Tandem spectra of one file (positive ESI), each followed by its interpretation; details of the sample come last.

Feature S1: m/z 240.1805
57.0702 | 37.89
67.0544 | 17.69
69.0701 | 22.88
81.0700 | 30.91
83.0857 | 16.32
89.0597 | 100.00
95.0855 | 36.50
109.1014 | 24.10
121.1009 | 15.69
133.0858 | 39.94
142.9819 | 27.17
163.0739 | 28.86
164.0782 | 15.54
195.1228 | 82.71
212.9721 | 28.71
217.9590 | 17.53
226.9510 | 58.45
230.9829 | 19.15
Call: Ion formula probably C10H26NO5+. This spectrum alone may not be enough to confirm it. RT = 3.3 min.
Annotated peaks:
  195.1228 = C8H19O5+
  121.1009 = C9H13+
  109.1014 = C8H13+
  95.0855 = C7H11+
  89.0597 = C4H9O2+
  83.0857 = C6H11+
  81.0700 = C6H9+
  69.0701 = C5H9+
  67.0544 = C5H7+
  57.0702 = C4H9+

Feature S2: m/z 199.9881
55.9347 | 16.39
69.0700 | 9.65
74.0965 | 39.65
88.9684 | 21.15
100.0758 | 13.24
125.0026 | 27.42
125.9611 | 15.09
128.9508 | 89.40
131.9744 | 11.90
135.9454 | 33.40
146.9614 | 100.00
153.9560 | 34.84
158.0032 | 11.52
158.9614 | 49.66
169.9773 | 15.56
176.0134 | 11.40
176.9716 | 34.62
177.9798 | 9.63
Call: Reads as inorganic or metal-containing ion. RT = 3.3 min

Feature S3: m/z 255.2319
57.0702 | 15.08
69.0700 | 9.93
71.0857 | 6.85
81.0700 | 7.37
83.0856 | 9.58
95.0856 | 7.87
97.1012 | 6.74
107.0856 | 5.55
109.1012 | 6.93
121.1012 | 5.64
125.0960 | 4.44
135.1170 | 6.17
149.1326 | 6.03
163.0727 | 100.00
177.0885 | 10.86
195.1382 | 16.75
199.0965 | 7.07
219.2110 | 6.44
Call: Likely formula C16H30O2 ([M+H]+, ion C16H31O2+). Some main peaks are unassigned, so the spectrum may be mixed. RT = 3.4 min

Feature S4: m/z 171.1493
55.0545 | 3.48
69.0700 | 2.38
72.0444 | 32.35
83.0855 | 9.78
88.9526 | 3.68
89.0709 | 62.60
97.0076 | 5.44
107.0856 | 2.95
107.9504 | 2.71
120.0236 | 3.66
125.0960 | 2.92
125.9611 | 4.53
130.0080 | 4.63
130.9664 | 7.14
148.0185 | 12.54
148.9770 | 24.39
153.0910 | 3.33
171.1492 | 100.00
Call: [M+H]+ of C9H18N2O; a weak lead is 3-Cyclohexyl-1,1-dimethylurea, CN(C)C(=O)NC1CCCCC1 or something close to it. RT = 3.4 min.
Annotated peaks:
  171.1492 = precursor
  125.0960 = C8H13O+
  107.0856 = C8H11+
  89.0709 = C3H9N2O+
  83.0855 = C6H11+
  72.0444 = C3H6NO+
  55.0545 = C4H7+
Possible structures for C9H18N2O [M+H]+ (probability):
  3-Cyclohexyl-1,1-dimethylurea, CN(C)C(=O)NC1CCCCC1 (0.48)
  none of these (0.52)

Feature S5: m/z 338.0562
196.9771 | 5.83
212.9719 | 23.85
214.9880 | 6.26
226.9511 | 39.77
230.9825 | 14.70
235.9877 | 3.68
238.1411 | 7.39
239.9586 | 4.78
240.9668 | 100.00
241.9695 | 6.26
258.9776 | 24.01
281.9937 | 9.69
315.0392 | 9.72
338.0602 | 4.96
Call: Reads as inorganic or metal-containing ion. RT = 3.4 min

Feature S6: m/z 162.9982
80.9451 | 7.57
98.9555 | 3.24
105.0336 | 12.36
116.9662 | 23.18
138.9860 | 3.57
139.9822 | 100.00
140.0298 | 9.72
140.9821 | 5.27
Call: Reads as inorganic or metal-containing ion. RT = 3.4 min

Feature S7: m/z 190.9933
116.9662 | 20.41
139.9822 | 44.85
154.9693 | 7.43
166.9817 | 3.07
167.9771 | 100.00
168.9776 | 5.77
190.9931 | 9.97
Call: Reads as inorganic or metal-containing ion. RT = 3.4 min

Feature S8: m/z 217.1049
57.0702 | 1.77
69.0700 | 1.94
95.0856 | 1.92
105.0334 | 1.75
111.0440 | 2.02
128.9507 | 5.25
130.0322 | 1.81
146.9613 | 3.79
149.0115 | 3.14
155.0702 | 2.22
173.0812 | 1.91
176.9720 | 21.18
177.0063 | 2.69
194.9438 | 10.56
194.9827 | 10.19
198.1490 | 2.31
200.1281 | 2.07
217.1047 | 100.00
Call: Small ions: 173.0812 C8H13O4+, 57.0702 C4H9+. RT = 3.5 min

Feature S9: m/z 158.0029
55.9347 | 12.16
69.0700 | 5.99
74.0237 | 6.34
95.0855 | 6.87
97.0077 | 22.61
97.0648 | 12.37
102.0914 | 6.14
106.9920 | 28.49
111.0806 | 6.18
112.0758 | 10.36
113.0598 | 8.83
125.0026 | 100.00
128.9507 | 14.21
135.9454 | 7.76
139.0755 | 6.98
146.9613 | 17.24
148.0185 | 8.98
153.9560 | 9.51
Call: Unknown. RT = 3.5 min

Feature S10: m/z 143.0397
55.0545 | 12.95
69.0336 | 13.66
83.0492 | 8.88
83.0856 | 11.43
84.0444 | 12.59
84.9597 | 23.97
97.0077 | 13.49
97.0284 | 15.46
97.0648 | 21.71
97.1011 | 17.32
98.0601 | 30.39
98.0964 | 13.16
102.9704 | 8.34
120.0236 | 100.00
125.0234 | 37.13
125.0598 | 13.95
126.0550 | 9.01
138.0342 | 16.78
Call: Small ions: 98.0601 C5H8NO+, 97.0648 C6H9O+, 84.0444 C4H6NO+, 83.0492 C5H7O+, 69.0336 C4H5O+. RT = 3.5 min

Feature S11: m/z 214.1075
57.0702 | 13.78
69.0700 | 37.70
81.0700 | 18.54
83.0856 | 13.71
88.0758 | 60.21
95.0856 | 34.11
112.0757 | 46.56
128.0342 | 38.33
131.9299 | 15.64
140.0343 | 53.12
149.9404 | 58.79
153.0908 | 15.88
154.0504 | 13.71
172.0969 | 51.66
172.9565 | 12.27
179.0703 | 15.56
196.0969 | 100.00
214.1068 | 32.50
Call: Likely formula C10H15NO4 ([M+H]+, ion C10H16NO4+). RT = 3.5 min.
Annotated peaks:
  214.1068 = precursor
  196.0969 = C10H14NO3+
  179.0703 = C10H11O3+
  172.0969 = C8H14NO3+
  154.0504 = C7H8NO3+
  153.0908 = C9H13O2+
  140.0343 = C6H6NO3+
  128.0342 = C5H6NO3+
  112.0757 = C6H10NO+
  95.0856 = C7H11+
  88.0758 = C4H10NO+
  83.0856 = C6H11+
  81.0700 = C6H9+
  69.0700 = C5H9+
  57.0702 = C4H9+

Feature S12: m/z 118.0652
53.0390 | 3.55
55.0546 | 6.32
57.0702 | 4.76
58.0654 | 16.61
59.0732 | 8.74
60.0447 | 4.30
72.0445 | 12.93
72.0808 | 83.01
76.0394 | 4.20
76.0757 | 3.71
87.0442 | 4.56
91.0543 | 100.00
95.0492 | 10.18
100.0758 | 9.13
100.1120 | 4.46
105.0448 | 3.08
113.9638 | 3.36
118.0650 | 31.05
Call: Ion formula probably C8H8N+. RT = 3.5 min

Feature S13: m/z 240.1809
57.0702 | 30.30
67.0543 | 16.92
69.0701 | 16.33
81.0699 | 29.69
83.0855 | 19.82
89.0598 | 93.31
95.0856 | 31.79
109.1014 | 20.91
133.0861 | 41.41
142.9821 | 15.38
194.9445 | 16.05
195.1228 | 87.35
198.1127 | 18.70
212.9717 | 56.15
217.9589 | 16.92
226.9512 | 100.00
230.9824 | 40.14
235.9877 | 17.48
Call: Mass differences fit C2H7N to 195.1228. RT = 3.5 min

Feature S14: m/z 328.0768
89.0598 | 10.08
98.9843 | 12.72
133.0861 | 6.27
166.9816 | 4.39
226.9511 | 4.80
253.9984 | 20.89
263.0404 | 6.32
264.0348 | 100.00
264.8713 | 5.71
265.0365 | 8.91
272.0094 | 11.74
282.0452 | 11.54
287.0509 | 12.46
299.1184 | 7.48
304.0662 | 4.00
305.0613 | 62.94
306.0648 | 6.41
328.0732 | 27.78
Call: Small ions: 89.0598 C4H9O2+. RT = 3.5 min

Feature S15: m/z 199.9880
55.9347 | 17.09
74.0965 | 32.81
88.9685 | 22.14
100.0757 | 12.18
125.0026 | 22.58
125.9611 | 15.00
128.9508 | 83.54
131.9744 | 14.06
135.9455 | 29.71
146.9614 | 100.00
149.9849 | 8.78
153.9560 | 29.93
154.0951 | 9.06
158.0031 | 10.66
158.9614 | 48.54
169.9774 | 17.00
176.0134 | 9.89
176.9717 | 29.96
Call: Likely iron adduct ion: FeC5H8N2O3+. RT = 3.5 min

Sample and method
Instrument: Q Exactive
Run details: method: C18 reverse phase, positive ESI, Q Exactive; run type: standard; material: altertoxin II; extract: ethyl acetate
Project: Chemical and Genetic Fungal Diversity
Accession: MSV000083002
